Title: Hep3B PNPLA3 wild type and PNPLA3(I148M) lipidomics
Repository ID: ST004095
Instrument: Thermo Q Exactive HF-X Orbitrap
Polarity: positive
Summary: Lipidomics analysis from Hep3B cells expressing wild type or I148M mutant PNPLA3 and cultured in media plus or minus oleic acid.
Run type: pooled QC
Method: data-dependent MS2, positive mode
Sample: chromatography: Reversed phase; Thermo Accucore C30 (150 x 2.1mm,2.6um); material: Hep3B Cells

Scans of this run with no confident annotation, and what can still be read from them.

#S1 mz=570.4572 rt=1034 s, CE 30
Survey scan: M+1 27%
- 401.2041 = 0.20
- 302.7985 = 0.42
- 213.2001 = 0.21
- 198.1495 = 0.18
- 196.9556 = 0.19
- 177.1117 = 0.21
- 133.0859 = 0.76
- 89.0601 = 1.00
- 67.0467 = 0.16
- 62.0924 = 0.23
Tentative composition C29H64NO9+. This spectrum alone may not be enough to confirm it.

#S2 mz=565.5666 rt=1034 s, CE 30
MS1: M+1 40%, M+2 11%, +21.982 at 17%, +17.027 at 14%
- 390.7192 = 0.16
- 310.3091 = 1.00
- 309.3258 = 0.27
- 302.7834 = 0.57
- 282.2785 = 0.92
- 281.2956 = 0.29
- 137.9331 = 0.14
Tentative composition C36H73N2O2+. This spectrum alone may not be enough to confirm it.

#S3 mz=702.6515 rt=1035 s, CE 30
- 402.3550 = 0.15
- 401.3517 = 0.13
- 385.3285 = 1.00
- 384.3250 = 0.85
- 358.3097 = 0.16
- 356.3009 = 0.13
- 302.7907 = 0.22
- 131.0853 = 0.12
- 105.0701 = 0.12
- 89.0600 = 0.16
Unassigned. The spectrum may be mixed.

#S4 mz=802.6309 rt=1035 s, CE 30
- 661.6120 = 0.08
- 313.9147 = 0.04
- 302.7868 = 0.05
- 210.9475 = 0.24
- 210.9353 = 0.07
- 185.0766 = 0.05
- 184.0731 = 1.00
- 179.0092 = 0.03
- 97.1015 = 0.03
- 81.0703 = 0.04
Composition C45H89NO8P+; not identified further. Likely class: Glycerophospholipids. A better scan would help confirm this. The spectrum may be mixed.

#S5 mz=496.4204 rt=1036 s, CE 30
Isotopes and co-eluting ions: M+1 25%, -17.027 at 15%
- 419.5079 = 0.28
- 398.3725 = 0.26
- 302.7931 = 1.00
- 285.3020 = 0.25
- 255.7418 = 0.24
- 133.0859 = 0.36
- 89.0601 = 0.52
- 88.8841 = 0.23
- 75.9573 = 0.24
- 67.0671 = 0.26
Not annotated.

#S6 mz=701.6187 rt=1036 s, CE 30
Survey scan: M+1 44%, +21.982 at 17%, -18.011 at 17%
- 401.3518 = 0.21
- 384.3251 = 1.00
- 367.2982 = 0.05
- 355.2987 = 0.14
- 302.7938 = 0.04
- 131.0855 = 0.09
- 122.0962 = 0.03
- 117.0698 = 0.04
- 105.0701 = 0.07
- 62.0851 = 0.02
Tentative composition C44H81N2O4+. Likely class: Fatty Acyls.
Chance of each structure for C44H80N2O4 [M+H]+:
CCCCCCC(O)CCCCCCCCCCC(=O)NCc1cccc(CNC(=O)CCCCCCCCCCC(O)CCCCCC)c1, p=0.50
something else, p=0.50

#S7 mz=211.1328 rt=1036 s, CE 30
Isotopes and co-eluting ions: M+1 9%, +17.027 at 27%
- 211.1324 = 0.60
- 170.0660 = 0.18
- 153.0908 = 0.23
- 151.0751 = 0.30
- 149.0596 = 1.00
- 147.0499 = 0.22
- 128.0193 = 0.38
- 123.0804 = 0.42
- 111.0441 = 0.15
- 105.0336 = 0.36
Tentative composition C12H19O3+. This spectrum alone may not be enough to confirm it.

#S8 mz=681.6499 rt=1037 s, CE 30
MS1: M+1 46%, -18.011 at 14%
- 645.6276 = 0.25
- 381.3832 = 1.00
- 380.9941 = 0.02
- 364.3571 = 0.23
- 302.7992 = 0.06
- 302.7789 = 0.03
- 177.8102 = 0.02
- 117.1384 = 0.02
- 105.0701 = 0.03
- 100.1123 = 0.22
Composition C42H85N2O4+; not identified further.

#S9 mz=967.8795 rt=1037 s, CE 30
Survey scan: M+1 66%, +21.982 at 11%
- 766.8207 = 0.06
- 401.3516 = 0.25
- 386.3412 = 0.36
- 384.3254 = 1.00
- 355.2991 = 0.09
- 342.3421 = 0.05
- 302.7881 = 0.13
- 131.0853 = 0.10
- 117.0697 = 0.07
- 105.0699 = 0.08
Unknown.

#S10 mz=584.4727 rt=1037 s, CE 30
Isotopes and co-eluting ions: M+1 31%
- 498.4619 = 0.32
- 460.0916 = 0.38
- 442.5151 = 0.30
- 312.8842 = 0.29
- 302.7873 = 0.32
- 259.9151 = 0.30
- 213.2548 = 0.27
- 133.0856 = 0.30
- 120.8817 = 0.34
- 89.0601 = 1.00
Likely formula C30H62O9 ([M+NH4]+, ion C30H66NO9+). Some main peaks are unassigned, so the spectrum may be mixed.

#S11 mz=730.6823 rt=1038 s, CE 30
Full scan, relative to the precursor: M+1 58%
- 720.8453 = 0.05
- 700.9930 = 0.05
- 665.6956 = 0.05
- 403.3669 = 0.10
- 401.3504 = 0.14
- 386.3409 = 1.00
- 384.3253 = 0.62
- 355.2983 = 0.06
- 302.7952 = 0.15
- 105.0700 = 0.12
Candidate ion formulas, none certain: C44H93NO4P+ 0.26.

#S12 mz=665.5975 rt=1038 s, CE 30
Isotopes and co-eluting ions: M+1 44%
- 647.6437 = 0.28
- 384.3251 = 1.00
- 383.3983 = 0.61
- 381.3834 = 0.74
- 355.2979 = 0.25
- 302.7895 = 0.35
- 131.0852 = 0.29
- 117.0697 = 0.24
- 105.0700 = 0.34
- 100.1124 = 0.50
Not annotated.

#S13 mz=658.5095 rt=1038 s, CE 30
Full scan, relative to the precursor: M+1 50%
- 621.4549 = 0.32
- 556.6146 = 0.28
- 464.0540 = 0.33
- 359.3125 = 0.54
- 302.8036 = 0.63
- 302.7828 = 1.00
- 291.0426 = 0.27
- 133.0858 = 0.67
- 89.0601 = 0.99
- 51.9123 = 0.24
Tentative composition C33H72NO11+. Some main peaks are unassigned, so the spectrum may be mixed.

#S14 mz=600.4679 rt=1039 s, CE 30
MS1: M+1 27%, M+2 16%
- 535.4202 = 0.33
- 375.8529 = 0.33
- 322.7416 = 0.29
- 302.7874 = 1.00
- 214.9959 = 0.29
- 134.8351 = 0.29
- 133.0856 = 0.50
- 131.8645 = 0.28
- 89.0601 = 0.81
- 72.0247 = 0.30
Composition C30H66NO10+; not identified further. Some main peaks are unassigned, so the spectrum may be mixed.

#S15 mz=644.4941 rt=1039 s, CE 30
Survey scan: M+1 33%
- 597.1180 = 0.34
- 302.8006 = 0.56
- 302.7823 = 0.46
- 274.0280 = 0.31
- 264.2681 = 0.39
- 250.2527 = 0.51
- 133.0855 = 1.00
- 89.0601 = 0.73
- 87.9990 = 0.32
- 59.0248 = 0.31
Tentative composition C32H70NO11+.

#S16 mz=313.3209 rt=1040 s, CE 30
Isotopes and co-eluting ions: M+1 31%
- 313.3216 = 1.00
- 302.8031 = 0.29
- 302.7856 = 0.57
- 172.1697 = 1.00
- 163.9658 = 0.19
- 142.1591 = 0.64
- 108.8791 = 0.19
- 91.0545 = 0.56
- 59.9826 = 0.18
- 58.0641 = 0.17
Likely formula C19H40N2O ([M+H]+, ion C19H41N2O+). Likely class: Carboxylic acids and derivatives. A better scan would help confirm this.

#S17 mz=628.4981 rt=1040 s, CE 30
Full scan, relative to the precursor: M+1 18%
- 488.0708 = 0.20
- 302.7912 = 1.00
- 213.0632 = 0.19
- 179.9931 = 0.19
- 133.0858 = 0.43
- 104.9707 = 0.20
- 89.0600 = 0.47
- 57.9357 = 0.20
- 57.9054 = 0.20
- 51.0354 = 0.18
Not annotated.

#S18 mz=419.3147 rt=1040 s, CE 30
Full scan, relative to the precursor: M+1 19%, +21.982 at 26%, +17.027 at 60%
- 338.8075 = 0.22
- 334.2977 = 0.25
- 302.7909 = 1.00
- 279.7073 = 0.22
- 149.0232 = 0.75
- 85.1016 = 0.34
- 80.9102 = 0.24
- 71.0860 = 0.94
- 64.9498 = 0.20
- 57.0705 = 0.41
Tentative composition C26H43O4+. Likely class: Benzene and substituted derivatives.
Chance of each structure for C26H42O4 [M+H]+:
Maxacalcitol, C=C1C(=CC=C2CCCC3(C)C2CCC3C(C)OCCC(C)(C)O)CC(O)CC1O, p=0.30
something else, p=0.70

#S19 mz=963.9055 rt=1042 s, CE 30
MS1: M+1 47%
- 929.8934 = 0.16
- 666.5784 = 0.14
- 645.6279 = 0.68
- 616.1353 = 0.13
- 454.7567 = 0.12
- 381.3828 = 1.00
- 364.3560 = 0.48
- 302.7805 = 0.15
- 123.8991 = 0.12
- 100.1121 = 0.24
Not annotated.

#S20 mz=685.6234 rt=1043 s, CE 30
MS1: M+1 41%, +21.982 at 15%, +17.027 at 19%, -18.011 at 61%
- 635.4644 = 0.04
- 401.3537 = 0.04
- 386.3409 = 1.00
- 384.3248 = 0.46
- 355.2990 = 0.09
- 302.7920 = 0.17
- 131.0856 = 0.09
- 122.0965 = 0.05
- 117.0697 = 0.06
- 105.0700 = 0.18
Tentative composition C44H81N2O3+.

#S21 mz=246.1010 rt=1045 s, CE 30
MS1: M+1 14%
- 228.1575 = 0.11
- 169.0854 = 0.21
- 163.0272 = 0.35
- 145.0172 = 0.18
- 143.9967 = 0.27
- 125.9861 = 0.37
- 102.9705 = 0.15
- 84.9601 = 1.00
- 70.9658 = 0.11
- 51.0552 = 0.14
Probably not a sample metabolite as such: calcium adduct ion, CaC9H20NO4+.

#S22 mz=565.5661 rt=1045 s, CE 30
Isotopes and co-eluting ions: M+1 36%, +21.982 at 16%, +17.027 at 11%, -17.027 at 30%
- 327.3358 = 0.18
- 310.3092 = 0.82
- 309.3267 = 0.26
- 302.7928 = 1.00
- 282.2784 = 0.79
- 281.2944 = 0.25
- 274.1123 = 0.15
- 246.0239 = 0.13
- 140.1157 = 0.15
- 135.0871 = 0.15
Tentative composition C36H73N2O2+.

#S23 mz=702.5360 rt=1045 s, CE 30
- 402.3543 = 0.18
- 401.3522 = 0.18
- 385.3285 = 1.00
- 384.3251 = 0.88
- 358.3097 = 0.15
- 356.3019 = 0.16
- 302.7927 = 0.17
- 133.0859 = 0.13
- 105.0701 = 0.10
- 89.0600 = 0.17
No annotation. The spectrum may be mixed.

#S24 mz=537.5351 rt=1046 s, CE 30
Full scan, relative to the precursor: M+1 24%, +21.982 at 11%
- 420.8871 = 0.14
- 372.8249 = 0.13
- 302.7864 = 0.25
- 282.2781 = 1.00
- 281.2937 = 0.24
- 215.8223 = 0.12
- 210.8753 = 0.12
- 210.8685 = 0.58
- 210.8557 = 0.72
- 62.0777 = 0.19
Reads as inorganic or metal-containing ion.

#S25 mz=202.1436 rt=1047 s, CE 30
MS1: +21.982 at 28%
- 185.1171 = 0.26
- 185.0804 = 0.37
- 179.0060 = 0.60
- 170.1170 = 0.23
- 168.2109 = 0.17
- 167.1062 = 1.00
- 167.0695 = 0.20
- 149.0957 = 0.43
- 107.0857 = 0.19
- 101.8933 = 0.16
Precursor loses NH3 to 185.1171, CH4O to 170.1170, H2O + NH3 to 167.1062. Tentative composition C10H20NO3+. This spectrum alone may not be enough to confirm it.

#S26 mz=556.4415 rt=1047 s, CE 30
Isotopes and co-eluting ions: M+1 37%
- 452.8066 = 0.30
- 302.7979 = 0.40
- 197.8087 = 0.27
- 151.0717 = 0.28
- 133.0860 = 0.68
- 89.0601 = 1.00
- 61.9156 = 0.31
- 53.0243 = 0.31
[M+NH4]+ of C28H58O9; a weak lead is Octaethylene glycol monododecyl ether, CCCCCCCCCCCCOCCOCCOCCOCCOCCOCCOCCOCCO or something close to it.

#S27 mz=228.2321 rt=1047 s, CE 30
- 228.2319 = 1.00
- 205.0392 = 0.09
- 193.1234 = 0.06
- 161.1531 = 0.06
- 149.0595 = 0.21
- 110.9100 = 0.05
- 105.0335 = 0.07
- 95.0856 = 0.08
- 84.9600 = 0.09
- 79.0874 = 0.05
Not annotated. The spectrum may be mixed.

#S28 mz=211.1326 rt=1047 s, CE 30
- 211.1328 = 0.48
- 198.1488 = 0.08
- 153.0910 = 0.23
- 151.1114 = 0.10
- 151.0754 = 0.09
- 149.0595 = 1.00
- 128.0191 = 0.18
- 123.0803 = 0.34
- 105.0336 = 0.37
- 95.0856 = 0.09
Likely formula C12H18O3 ([M+H]+, ion C12H19O3+). The spectrum may be mixed.

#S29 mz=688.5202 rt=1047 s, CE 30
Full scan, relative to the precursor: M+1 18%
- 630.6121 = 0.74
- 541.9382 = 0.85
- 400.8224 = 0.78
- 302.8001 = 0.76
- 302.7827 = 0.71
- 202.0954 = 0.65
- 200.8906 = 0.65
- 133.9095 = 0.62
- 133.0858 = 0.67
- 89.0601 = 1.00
Reads as inorganic or metal-containing ion.

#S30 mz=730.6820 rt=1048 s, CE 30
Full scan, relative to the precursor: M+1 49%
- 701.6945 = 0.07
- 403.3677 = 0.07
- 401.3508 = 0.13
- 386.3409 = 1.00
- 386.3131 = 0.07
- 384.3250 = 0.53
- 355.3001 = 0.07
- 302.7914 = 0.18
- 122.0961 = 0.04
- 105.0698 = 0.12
Candidate ion formulas, none certain: C44H93NO4P+ 0.29.

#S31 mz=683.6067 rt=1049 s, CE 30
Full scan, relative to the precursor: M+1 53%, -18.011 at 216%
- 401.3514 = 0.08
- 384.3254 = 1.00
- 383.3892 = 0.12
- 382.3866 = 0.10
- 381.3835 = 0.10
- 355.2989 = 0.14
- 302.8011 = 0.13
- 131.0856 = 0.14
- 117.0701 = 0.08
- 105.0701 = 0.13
Unassigned.

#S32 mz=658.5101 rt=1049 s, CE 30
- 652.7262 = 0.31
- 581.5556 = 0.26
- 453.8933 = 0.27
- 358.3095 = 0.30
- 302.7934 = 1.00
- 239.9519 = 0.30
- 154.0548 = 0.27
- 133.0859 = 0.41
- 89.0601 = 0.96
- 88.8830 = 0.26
Unknown. The spectrum may be mixed.

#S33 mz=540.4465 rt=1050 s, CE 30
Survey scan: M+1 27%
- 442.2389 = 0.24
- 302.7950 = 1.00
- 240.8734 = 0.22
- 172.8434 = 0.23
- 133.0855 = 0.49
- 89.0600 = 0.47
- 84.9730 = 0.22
Tentative composition C28H62NO8+. Some main peaks are unassigned, so the spectrum may be mixed.

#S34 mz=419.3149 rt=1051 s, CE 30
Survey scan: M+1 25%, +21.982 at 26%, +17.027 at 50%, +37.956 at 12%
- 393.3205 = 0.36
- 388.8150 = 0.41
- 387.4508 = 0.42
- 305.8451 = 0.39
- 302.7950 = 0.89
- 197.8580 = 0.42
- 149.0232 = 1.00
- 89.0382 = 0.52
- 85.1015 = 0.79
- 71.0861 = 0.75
Likely formula C26H42O4 ([M+H]+, ion C26H43O4+). Some main peaks are unassigned, so the spectrum may be mixed.
